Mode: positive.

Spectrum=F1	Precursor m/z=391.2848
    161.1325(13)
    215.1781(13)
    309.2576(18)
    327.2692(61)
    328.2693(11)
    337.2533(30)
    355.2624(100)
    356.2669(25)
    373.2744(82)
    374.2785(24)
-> Precursor loses H2O to 373.2744, 2 H2O to 355.2624, 3 H2O to 337.2533, CH2O2 + H2O to 327.2692. The ion is C24H39O4+. This scan alone may not settle the call. Elutes at 223 s.

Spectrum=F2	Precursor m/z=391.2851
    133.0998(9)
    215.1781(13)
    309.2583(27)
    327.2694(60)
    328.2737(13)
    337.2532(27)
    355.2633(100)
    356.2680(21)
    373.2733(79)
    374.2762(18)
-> Precursor loses H2O to 373.2733, 2 H2O to 355.2633, 3 H2O to 337.2532, CH2O2 + H2O to 327.2694. Tentatively 12-Ketolithocholic acid, CC(CCC(=O)O)C1CCC2C3CCC4CC(O)CCC4(C)C3CC(=O)C12C (C24H38O4, [M+H]+). Class: Steroids and steroid derivatives. Elutes at 224 s.
Chance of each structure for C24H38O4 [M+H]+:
  12-Ketolithocholic acid, CC(CCC(=O)O)C1CCC2C3CCC4CC(O)CCC4(C)C3CC(=O)C12C (58%)
  CC(CCC(=O)O)C1CCC2C3CCC4CCCCC4(C)C3C(=O)C(O)C12C (7%)
  3beta-Hydroxy-11-oxo-5beta-cholan-24-oic Acid, CC(CCC(=O)O)C1CCC2C3CCC4CC(O)CCC4(C)C3C(=O)CC12C (4%)
  3a,7k-chenodeoxy-cholic-acid, CC(CCC(=O)O)C1CCC2C3C(=O)CC4CC(O)CCC4(C)C3CCC12C (4%)
  7beta-Hydroxy-12-oxo-5beta-cholan-24-oic Acid, CC(CCC(=O)O)C1CCC2C3C(O)CC4CCCCC4(C)C3CC(=O)C12C (4%)
  other (23%)

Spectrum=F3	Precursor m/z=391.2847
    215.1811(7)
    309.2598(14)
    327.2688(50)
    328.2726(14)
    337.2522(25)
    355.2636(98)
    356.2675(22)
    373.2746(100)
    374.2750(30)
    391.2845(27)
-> Precursor loses 2 H2O to 355.2636, 3 H2O to 337.2522, CH2O2 + H2O to 327.2688. The ion is C24H39O4+. This scan alone may not settle the call. Elutes at 225 s.

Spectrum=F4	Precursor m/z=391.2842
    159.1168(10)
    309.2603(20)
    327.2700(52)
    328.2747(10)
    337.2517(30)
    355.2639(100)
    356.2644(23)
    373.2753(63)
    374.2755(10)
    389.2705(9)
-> Precursor loses 3 H2O to 337.2517. The ion is C24H39O4+. This scan alone may not settle the call. Elutes at 226 s.

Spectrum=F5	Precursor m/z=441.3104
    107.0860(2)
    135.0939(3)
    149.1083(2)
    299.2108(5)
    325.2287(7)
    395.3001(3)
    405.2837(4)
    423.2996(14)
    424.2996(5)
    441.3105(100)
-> Precursor loses H2O to 423.2996. Tentative composition C27H41N2O3+. This scan alone may not settle the call. Elutes at 228 s.

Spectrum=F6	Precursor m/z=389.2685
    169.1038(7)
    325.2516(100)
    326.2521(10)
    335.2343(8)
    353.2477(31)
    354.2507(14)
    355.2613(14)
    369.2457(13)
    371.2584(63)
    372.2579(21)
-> Precursor loses 2 H2O to 353.2477, CH2O2 + H2O to 325.2516. Fragments: 371.2584 C24H35O3+, 353.2477 C24H33O2+, 325.2516 C23H33O+. Ion C24H37O4+, likely [M+H]+ of C24H36O4; structure open. Elutes at 232 s.
Chance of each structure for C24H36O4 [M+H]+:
  3,12-Diketocholanic acid, CC(CCC(=O)O)C1CCC2C3CCC4CC(=O)CCC4(C)C3CC(=O)C12C (33%)
  other (67%)

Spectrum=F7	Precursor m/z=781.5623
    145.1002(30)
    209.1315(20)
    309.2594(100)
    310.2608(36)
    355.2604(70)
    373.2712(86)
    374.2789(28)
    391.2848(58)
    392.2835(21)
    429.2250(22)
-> Tentative composition C48H77O8+. Elutes at 236 s.

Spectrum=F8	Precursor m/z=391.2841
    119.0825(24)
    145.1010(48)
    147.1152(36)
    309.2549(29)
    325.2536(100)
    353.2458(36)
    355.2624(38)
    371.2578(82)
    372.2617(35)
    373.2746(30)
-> Precursor loses 2 H2O to 355.2624. The ion is C24H39O4+. Elutes at 237 s.

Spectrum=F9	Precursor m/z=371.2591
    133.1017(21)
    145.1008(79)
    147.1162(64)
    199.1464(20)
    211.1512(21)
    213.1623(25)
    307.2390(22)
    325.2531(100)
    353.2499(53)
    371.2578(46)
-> Precursor loses CH2O2 to 325.2531. The ion is C24H35O3+. This scan alone may not settle the call. Elutes at 237 s.

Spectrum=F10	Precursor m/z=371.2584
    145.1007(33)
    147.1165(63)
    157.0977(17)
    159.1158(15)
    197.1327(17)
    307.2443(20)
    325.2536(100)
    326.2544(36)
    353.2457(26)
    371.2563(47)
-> Precursor loses H2O to 353.2457. The ion is C24H35O3+. Class: Steroids and steroid derivatives. Elutes at 238 s.
Chance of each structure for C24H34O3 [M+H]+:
  CC(CCC(=O)O)C1CCC2C3C=CC4C=CCCC4(C)C3CC(=O)C12C (in silico) (10%)
  3-Oxo-5beta-chola-8(14),11-dien-24-oic Acid, CC(CCC(=O)O)C1CCC2=C3CCC4CC(=O)CCC4(C)C3C=CC21C (4%)
  other (86%)

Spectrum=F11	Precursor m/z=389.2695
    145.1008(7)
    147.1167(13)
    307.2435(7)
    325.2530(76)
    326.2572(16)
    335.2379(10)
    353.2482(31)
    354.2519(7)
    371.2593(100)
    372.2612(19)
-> Precursor loses H2O to 371.2593, 2 H2O to 353.2482, CH2O2 + H2O to 325.2530. The ion is C24H37O4+. Elutes at 239 s.

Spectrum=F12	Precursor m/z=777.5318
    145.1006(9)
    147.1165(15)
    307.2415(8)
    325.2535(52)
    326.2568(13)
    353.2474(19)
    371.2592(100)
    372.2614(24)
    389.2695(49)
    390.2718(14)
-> Peaks explained: 353.2474 C24H33O2+, 307.2415 C23H31+, 147.1165 C11H15+, 145.1006 C11H13+. The ion is C48H73O8+. Elutes at 239 s.

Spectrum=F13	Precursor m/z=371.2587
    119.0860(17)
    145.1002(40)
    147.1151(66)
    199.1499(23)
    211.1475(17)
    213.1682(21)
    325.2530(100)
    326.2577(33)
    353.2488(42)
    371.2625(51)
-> Precursor loses CH2O2 to 325.2530. By mass alone: 145.1002 C11H13+. No formula scored well. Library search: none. Elutes at 239 s.

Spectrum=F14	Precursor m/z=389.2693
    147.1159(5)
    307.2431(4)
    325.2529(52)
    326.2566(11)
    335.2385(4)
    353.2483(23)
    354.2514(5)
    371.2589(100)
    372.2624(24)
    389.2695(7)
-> Precursor loses H2O to 371.2589, 2 H2O to 353.2483, CH2O2 + H2O to 325.2529. Fragments: 325.2529 C23H33O+, 147.1159 C11H15+. The ion is C24H37O4+. Elutes at 240 s.

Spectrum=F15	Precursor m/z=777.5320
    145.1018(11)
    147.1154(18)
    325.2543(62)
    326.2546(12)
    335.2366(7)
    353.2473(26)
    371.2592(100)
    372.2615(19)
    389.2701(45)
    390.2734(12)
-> Tentative composition C48H73O8+. This ion alone may not settle the call. Elutes at 240 s.

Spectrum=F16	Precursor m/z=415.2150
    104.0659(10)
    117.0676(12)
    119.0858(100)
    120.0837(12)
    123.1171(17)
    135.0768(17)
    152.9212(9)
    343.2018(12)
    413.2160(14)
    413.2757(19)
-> By mass alone: 123.1171 C9H15+, 119.0858 C9H11+. No formula scored well. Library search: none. Elutes at 243 s.

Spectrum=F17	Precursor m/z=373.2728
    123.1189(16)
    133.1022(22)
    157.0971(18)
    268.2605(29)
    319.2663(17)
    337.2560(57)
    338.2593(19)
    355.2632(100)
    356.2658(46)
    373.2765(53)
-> No formula scored well. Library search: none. Elutes at 244 s.

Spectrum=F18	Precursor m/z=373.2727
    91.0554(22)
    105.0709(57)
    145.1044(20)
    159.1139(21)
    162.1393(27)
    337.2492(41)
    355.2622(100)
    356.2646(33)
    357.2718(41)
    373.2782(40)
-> Precursor loses H2O to 355.2622, 2 H2O to 337.2492. Assigned ions: 355.2622 C24H35O2+, 337.2492 C24H33O+. The ion is C24H37O3+. Elutes at 254 s.

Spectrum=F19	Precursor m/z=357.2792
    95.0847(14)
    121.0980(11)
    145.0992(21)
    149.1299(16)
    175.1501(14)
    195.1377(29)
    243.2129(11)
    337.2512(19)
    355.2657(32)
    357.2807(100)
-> By mass alone: 95.0847 C7H11+. No formula scored well. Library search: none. Elutes at 255 s.

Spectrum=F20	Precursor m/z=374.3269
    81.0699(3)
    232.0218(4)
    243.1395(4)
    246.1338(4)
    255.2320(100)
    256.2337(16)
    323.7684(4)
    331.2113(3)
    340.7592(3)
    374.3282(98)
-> Formula candidates: C21H44NO4+, score 0.15. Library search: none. Elutes at 269 s.

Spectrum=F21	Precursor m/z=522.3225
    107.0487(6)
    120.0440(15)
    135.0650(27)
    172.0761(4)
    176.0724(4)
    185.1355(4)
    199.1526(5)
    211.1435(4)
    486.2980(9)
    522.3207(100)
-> Precursor loses 2 H2O to 486.2980. No formula scored well. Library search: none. Elutes at 269 s.

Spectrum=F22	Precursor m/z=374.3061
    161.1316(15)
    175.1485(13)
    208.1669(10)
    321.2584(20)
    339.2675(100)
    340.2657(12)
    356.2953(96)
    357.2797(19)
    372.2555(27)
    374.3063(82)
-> Precursor loses NH3 to 357.2797, H2O to 356.2953, H2O + NH3 to 339.2675. Fragments: 356.2953 C24H38NO+, 339.2675 C24H35O+, 161.1316 C12H17+. Ion C24H40NO2+, likely [M+H]+ of C24H39NO2; structure open. Elutes at 282 s.
Chance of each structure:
  CC(CCC(N)=O)C1CCC2C3CC=C4CC(O)CCC4(C)C3CCC12C as [M+H]+ (16%)
  CC(CCC(N)=O)C1CCC2C3CCC4CC(O)CCC4(C)C3CC(O)C12C as [M+H-H2O]+ (13%)
  CC(CCC(=O)O)C1CCC2C3CCC4CC(N)CCC4(C)C3CC(O)C12C as [M+H-H2O]+ (13%)
  CC(CCC(N)=O)C1CCC2C3=CCC4CC(O)CCC4(C)C3CCC21C as [M+H]+ (12%)
  other (46%)

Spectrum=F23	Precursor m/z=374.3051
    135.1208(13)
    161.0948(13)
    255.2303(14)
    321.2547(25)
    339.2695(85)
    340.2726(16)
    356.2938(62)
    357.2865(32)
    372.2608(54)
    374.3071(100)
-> Precursor loses H2O to 356.2938. No formula scored well. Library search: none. Elutes at 282 s.

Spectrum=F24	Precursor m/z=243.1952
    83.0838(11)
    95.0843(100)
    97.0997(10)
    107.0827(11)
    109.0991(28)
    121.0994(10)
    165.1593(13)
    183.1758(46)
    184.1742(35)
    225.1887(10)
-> The ion is C14H27O3+. This scan alone may not settle the call. Elutes at 284 s.

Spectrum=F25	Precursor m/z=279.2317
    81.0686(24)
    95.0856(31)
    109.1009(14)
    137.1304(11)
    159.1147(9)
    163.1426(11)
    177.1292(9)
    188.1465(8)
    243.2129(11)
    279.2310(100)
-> The ion is C18H31O2+. Elutes at 288 s.

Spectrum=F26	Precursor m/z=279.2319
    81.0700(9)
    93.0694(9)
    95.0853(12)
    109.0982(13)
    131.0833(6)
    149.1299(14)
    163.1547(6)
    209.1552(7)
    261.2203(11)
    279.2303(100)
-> Precursor loses H2O to 261.2203. By mass alone: 95.0853 C7H11+, 93.0694 C7H9+, 81.0700 C6H9+. No formula scored well. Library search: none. Elutes at 289 s.

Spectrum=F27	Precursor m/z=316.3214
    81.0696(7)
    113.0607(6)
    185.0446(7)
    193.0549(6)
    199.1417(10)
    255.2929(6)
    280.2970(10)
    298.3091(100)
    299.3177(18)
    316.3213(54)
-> Precursor loses H2O to 298.3091. Ion C19H42NO2+, likely [M+H]+ of C19H41NO2; structure open. Elutes at 291 s.

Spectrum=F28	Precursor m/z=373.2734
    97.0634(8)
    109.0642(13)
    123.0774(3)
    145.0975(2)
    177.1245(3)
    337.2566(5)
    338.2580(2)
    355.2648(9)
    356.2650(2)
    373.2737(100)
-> The ion is C24H37O3+. Elutes at 293 s.

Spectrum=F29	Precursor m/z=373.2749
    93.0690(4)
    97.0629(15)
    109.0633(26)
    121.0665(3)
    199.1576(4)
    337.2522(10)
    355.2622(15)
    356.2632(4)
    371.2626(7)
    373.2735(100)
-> Precursor loses H2O to 355.2622, 2 H2O to 337.2522. Peaks explained: 355.2622 C24H35O2+, 337.2522 C24H33O+, 109.0633 C7H9O+, 93.0690 C7H9+. Tentative composition C24H37O3+. Class: Steroids and steroid derivatives. Elutes at 295 s.

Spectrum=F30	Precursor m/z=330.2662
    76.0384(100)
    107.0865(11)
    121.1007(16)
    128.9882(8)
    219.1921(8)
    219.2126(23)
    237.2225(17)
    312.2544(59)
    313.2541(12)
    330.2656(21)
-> Precursor loses H2O to 312.2544. By mass alone: 121.1007 C9H13+, 76.0384 C2H6NO2+. No formula scored well. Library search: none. Elutes at 300 s.

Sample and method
Organism: Homo sapiens
Acquired on: maXis
Clinical group: healthy
Method: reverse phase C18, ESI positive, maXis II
Extract: methanol-water (1:1)
Material: feces
Study: twin study
